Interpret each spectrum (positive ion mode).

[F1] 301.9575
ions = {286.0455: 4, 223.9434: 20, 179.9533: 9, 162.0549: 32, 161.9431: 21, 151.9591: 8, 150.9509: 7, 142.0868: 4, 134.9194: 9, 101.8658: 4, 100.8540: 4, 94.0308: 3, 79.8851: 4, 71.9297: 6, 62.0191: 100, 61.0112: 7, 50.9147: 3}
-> Likely inorganic or metal-containing ion. A better scan would help confirm this. tR 1.7 min.

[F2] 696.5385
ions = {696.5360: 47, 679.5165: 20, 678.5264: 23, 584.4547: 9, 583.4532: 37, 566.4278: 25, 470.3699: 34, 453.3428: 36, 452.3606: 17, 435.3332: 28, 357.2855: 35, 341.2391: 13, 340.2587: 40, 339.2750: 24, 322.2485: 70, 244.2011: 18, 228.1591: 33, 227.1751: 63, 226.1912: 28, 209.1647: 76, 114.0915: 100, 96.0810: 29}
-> Low-mass fragments fit 114.0915 C6H12NO+, 96.0810 C6H10N+. tR 1.8 min.

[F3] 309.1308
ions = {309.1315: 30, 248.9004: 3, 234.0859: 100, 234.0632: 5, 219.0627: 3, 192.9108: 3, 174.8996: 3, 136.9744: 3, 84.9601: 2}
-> Not annotated. tR 1.8 min.

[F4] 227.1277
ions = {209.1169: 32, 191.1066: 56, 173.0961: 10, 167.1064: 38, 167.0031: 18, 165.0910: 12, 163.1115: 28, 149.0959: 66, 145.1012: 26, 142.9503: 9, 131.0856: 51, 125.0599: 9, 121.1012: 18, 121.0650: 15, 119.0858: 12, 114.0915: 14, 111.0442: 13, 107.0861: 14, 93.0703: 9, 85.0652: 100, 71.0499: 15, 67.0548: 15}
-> Low-mass fragments fit 149.0959 C10H13O+, 125.0599 C7H9O2+, 121.0650 C8H9O+, 119.0858 C9H11+, 111.0442 C6H7O2+, 107.0861 C8H11+, 93.0703 C7H9+, 85.0652 C5H9O+, 67.0548 C5H7+. tR 1.8 min.

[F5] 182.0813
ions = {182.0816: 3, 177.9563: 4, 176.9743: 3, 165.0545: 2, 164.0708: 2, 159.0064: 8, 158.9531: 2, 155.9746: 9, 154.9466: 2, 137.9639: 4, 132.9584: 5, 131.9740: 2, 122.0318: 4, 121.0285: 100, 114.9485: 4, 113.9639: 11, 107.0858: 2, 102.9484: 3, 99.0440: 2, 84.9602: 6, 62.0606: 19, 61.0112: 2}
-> Low-mass fragments fit 62.0606 C2H8NO+. tR 1.8 min.

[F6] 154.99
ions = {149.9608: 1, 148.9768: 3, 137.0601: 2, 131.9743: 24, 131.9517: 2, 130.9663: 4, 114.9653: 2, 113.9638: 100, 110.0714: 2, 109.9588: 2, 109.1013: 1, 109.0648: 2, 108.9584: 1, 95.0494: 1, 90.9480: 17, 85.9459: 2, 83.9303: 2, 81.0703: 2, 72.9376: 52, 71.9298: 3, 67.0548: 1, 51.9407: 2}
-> Likely inorganic or metal-containing ion. tR 1.8 min.

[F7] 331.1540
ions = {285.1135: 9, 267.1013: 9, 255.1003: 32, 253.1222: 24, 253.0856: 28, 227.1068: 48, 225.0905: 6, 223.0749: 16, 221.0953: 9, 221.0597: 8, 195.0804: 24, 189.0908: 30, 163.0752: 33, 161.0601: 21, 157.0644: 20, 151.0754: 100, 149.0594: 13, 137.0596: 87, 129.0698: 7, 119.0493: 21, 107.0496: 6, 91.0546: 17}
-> Low-mass fragments fit 129.0698 C10H9+, 107.0496 C7H7O+, 91.0546 C7H7+. Often a marker: 91.0546 (benzyl or tropylium); isomers are possible. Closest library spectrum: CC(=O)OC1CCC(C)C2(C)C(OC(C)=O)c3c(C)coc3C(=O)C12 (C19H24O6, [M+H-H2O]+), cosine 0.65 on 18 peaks; too weak to name it. tR 1.8 min.

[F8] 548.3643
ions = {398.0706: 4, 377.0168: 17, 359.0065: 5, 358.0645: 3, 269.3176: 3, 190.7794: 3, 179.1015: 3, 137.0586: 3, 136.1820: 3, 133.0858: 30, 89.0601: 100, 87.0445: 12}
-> Low-mass fragments fit 133.0858 C6H13O3+, 89.0601 C4H9O2+, 87.0445 C4H7O2+. Often a marker: 133.0858 (polyethylene glycol unit), 89.0601 (polyethylene glycol unit); isomers are possible. tR 1.9 min.

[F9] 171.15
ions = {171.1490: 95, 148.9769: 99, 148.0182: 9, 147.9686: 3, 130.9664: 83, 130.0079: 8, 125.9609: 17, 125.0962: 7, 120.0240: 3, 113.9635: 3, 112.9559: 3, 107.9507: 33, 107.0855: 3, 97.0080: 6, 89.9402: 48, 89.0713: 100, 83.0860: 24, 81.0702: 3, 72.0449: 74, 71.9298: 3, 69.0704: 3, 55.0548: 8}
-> Low-mass fragments fit 125.0962 C8H13O+, 89.0713 C3H9N2O+, 83.0860 C6H11+, 72.0449 C3H6NO+, 55.0548 C4H7+. tR 1.8 min.

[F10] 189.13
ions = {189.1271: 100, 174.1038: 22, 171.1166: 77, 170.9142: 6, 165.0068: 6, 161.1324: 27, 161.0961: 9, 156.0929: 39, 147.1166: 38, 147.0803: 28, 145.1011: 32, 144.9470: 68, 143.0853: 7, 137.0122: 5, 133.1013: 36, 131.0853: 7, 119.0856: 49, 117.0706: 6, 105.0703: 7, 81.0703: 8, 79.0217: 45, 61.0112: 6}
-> Low-mass fragments fit 117.0706 C9H9+. tR 1.7 min.

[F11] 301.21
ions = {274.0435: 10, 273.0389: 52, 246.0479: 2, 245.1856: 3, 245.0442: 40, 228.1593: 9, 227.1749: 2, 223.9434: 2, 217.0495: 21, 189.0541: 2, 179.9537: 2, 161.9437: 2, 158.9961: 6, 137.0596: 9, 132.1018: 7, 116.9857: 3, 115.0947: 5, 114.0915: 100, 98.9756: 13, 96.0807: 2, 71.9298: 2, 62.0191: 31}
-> Low-mass fragments fit 132.1018 C6H14NO2+. tR 1.9 min.

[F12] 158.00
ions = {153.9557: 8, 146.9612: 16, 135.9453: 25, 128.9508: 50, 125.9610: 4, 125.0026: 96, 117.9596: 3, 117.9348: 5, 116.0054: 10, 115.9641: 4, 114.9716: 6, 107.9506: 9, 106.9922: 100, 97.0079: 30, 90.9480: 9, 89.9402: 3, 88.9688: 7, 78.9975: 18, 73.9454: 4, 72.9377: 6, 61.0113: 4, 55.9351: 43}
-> Likely inorganic or metal-containing ion. tR 1.7 min.

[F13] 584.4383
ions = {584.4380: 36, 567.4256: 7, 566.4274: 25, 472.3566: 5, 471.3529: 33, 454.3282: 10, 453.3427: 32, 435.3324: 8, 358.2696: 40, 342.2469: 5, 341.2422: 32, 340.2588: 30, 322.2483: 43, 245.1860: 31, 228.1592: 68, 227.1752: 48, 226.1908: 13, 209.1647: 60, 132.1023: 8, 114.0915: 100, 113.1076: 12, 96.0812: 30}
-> Low-mass fragments fit 132.1023 C6H14NO2+, 114.0915 C6H12NO+, 113.1076 C6H13N2+, 96.0812 C6H10N+. tR 1.9 min.

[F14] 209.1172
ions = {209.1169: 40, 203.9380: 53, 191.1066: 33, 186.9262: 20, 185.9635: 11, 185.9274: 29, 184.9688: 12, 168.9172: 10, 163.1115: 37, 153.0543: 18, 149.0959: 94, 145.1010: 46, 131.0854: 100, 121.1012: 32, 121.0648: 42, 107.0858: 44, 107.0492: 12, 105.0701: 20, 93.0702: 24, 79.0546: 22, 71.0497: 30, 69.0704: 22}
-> Low-mass fragments fit 149.0959 C10H13O+, 145.1010 C11H13+, 131.0854 C10H11+, 121.0648 C8H9O+, 107.0858 C8H11+, 107.0492 C7H7O+, 105.0701 C8H9+, 93.0702 C7H9+, 79.0546 C6H7+, 71.0497 C4H7O+, 69.0704 C5H9+. tR 1.8 min.

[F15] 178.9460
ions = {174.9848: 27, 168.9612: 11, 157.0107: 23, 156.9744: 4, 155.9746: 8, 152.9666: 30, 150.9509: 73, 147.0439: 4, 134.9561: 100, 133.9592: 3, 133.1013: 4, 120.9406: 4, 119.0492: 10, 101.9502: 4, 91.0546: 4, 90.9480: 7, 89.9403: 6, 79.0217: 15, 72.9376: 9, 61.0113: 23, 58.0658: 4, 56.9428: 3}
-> Likely inorganic or metal-containing ion. tR 1.8 min.

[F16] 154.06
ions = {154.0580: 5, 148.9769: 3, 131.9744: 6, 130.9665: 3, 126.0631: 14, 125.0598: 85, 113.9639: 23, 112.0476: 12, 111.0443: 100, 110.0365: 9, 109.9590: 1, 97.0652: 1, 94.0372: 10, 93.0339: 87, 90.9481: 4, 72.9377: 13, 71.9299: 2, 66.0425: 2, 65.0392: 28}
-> Low-mass fragments fit 111.0443 C6H7O2+. tR 1.9 min.

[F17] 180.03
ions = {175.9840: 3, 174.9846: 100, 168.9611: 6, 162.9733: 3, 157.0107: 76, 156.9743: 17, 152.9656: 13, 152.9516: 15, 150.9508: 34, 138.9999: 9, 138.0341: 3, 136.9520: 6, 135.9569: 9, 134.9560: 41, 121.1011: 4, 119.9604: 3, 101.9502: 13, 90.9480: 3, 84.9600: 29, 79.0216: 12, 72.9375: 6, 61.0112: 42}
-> Likely inorganic or metal-containing ion. tR 1.8 min.

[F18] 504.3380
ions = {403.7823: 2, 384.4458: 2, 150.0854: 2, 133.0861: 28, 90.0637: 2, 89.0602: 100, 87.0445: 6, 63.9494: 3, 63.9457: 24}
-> Low-mass fragments fit 133.0861 C6H13O3+, 89.0602 C4H9O2+, 87.0445 C4H7O2+. Often a marker: 133.0861 (polyethylene glycol unit), 89.0602 (polyethylene glycol unit); isomers are possible. tR 1.8 min.

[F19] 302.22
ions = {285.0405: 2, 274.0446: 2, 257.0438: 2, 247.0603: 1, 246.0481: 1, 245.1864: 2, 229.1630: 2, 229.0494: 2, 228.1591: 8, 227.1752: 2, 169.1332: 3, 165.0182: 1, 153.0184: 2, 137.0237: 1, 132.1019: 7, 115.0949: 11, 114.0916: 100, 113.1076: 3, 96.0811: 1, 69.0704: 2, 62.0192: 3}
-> Low-mass fragments fit 114.0916 C6H12NO+. tR 1.9 min.

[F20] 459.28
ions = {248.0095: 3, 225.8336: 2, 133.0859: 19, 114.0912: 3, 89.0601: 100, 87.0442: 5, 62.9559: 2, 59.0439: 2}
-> Low-mass fragments fit 133.0859 C6H13O3+, 89.0601 C4H9O2+. Often a marker: 133.0859 (polyethylene glycol unit), 89.0601 (polyethylene glycol unit); isomers are possible. tR 1.8 min.

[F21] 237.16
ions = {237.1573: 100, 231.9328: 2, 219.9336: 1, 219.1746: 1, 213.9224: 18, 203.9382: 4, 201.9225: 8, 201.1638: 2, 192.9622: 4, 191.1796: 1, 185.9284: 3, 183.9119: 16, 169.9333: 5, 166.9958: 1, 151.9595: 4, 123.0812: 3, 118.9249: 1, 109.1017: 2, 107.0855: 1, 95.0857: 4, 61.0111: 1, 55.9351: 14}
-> Likely inorganic or metal-containing ion. tR 1.9 min.

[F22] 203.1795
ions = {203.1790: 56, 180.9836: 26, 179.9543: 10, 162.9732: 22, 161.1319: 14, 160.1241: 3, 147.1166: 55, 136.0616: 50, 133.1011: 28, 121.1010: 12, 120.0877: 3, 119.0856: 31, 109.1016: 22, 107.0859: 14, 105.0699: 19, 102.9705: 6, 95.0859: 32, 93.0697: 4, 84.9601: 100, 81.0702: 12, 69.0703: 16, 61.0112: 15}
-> Low-mass fragments fit 147.1166 C11H15+, 133.1011 C10H13+, 119.0856 C9H11+, 109.1016 C8H13+, 107.0859 C8H11+, 105.0699 C8H9+, 95.0859 C7H11+, 81.0702 C6H9+, 69.0703 C5H9+. tR 1.8 min.

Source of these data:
Sample origin: Euphorbiaceae
MS platform: Q-Exactive Plus
Preparation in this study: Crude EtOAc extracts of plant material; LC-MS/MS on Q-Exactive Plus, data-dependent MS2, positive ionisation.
Method: Q-Exactive Plus, ddMS2, positive mode
Setting: New Caledonia
Material: plant crude extract
Extract: ethyl acetate
Study: New Caledonian Euphorbiaceae part2
Accession: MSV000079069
